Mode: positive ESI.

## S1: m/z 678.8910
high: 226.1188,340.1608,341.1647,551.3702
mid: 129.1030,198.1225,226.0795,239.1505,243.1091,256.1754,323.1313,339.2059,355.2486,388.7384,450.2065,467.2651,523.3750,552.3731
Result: By mass alone: 129.1030 C6H13N2O+. Retention 3.8 min.

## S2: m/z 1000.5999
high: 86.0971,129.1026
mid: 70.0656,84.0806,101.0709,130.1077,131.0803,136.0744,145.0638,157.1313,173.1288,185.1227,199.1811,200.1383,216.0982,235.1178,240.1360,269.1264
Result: By mass alone: 131.0803 C5H11N2O2+, 129.1026 C6H13N2O+, 101.0709 C4H9N2O+, 86.0971 C5H12N+, 84.0806 C5H10N+, 70.0656 C4H8N+. Commonly read as 86.0971 (leucine or isoleucine immonium), though other structures fit. Retention 4.0 min.

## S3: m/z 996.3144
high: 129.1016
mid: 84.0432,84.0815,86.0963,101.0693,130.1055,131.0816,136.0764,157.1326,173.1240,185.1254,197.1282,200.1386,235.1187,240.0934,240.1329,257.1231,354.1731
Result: By mass alone: 136.0764 C8H10NO+, 86.0963 C5H12N+, 84.0815 C5H10N+. Commonly read as 86.0963 (leucine or isoleucine immonium), though other structures fit. Retention 4.0 min.

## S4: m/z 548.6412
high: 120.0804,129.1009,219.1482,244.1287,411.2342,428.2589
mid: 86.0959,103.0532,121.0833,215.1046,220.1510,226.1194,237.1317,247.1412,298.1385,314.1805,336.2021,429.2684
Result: By mass alone: 120.0804 C8H10N+, 86.0959 C5H12N+. Commonly read as 120.0804 (phenylalanine immonium), though other structures fit. Retention 4.1 min.

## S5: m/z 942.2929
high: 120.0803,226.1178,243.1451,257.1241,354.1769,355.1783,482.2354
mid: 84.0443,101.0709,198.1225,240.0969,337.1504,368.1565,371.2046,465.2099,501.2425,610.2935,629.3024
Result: By mass alone: 120.0803 C8H10N+, 101.0709 C4H9N2O+, 84.0443 C4H6NO+. Commonly read as 120.0803 (phenylalanine immonium), 84.0443 (glutamate or glutamine fragment), though other structures fit. Retention 4.3 min.

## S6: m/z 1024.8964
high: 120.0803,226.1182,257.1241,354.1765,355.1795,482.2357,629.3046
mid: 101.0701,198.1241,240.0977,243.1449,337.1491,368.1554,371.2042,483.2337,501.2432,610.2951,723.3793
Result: By mass alone: 120.0803 C8H10N+, 101.0701 C4H9N2O+. Commonly read as 120.0803 (phenylalanine immonium), though other structures fit. Retention 4.3 min.

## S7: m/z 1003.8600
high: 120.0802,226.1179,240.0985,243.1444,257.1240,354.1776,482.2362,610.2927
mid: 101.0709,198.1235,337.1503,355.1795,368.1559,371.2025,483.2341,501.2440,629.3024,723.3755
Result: By mass alone: 120.0802 C8H10N+, 101.0709 C4H9N2O+. Commonly read as 120.0802 (phenylalanine immonium), though other structures fit. Retention 4.3 min.

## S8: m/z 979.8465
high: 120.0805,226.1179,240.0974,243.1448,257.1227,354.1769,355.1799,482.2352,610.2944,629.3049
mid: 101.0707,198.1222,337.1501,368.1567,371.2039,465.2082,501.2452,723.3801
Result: By mass alone: 120.0805 C8H10N+, 101.0707 C4H9N2O+. Commonly read as 120.0805 (phenylalanine immonium), though other structures fit. Retention 4.4 min.

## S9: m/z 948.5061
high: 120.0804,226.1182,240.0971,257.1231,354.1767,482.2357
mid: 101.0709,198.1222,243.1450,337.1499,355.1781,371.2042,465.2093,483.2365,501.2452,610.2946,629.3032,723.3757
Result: By mass alone: 120.0804 C8H10N+, 101.0709 C4H9N2O+. Commonly read as 120.0804 (phenylalanine immonium), though other structures fit. Retention 4.4 min.

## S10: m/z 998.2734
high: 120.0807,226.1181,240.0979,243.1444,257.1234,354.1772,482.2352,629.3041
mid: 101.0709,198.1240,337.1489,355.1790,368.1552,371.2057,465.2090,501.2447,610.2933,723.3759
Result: By mass alone: 120.0807 C8H10N+, 101.0709 C4H9N2O+. Commonly read as 120.0807 (phenylalanine immonium), though other structures fit. Retention 4.4 min.

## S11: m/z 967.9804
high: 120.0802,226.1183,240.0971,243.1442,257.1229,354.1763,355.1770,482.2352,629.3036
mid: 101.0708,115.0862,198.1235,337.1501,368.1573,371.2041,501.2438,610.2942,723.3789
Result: By mass alone: 120.0802 C8H10N+, 115.0862 C5H11N2O+, 101.0708 C4H9N2O+. Commonly read as 120.0802 (phenylalanine immonium), though other structures fit. Retention 4.4 min.

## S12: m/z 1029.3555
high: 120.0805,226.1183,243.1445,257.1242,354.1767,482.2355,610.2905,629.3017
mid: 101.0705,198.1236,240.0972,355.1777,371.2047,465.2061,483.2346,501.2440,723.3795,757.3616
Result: By mass alone: 120.0805 C8H10N+, 101.0705 C4H9N2O+. Commonly read as 120.0805 (phenylalanine immonium), though other structures fit. Retention 4.4 min.

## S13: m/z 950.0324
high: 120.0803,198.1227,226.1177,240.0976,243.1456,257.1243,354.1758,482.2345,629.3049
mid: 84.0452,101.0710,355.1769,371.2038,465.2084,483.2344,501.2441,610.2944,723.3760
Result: By mass alone: 120.0803 C8H10N+, 101.0710 C4H9N2O+, 84.0452 C4H6NO+. Commonly read as 120.0803 (phenylalanine immonium), though other structures fit. Retention 4.4 min.

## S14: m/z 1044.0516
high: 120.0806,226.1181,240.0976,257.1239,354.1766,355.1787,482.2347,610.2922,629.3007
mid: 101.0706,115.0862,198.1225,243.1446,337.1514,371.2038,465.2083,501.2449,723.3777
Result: By mass alone: 120.0806 C8H10N+, 115.0862 C5H11N2O+, 101.0706 C4H9N2O+. Commonly read as 120.0806 (phenylalanine immonium), though other structures fit. Retention 4.4 min.

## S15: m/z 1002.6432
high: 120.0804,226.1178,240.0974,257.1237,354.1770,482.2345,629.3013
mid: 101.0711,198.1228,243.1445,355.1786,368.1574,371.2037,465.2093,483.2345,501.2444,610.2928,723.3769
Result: By mass alone: 120.0804 C8H10N+, 101.0711 C4H9N2O+. Commonly read as 120.0804 (phenylalanine immonium), though other structures fit. Retention 4.4 min.

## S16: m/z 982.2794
high: 120.0797 [C8H10N+],226.1183 [C12H18O4+•],240.0967,257.1235 [C9H21O8+],354.1765 [C14H28NO9+],355.1773,482.2362,629.3038 [C45H41O3+]
mid: 198.1235,243.1449,337.1505 [C14H25O9+],368.1574 [C29H20+•],371.2037 [C19H31O7+],465.2086,483.2337,501.2462 [C28H37O8+],610.2928 [C41H40NO4+],723.3759
Result: Best ion formula, uncertain: C50H48NO20+. This ion alone may not settle the call. (p = 0.64). Retention 4.4 min.

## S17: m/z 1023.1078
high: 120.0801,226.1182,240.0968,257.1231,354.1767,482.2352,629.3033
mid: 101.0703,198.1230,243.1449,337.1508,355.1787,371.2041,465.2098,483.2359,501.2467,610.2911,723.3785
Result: By mass alone: 120.0801 C8H10N+, 101.0703 C4H9N2O+. Commonly read as 120.0801 (phenylalanine immonium), though other structures fit. Retention 4.4 min.

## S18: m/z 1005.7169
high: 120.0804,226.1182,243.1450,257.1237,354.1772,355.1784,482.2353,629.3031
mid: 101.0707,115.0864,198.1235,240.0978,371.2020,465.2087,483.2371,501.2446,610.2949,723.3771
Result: By mass alone: 120.0804 C8H10N+, 115.0864 C5H11N2O+, 101.0707 C4H9N2O+. Commonly read as 120.0804 (phenylalanine immonium), though other structures fit. Retention 4.4 min.

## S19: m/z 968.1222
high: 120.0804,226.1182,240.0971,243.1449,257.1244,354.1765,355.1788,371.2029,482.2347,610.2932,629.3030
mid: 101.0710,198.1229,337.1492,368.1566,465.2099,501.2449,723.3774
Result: By mass alone: 120.0804 C8H10N+, 101.0710 C4H9N2O+. Commonly read as 120.0804 (phenylalanine immonium), though other structures fit. Retention 4.4 min.

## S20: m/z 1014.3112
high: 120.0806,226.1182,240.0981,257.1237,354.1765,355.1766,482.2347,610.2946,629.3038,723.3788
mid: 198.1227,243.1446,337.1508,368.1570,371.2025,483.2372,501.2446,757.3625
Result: By mass alone: 120.0806 C8H10N+. Commonly read as 120.0806 (phenylalanine immonium), though other structures fit. Retention 4.5 min.

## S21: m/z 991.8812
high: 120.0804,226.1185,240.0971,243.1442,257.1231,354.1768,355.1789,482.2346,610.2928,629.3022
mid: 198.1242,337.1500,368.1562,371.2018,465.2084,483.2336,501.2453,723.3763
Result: By mass alone: 120.0804 C8H10N+. Commonly read as 120.0804 (phenylalanine immonium), though other structures fit. Retention 4.5 min.

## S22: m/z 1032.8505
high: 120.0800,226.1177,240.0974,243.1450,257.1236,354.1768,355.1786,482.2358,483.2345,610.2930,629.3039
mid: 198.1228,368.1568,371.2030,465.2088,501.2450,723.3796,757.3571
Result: By mass alone: 120.0800 C8H10N+. Commonly read as 120.0800 (phenylalanine immonium), though other structures fit. Retention 4.5 min.

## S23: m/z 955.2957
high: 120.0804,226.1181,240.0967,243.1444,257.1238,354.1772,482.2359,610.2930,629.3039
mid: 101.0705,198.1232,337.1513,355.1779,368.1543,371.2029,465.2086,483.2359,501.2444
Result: By mass alone: 120.0804 C8H10N+, 101.0705 C4H9N2O+. Commonly read as 120.0804 (phenylalanine immonium), though other structures fit. Retention 4.5 min.

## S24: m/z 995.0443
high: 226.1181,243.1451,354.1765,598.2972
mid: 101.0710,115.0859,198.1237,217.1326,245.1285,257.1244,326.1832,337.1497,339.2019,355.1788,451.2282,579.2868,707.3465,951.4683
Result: By mass alone: 115.0859 C5H11N2O+, 101.0710 C4H9N2O+. Retention 4.8 min.

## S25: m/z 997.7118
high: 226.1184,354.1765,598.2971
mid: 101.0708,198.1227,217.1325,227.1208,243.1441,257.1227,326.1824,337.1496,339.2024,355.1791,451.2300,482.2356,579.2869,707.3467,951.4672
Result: By mass alone: 101.0708 C4H9N2O+. Retention 4.8 min.

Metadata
Source given for the study: food metagenome
Acquired on: maXis
Study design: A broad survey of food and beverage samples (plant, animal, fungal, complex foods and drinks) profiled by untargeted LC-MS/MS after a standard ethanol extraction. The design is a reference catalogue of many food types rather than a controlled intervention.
Material: Bread_NS_as_to_major_flour_toasted
Method: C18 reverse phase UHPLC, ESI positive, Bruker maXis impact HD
Setting: solid material, frozen
Extract: ethanol-water (19:1)
Food category: food_source_complex
Dataset: GFOP - Food - Beverage - Data set 1
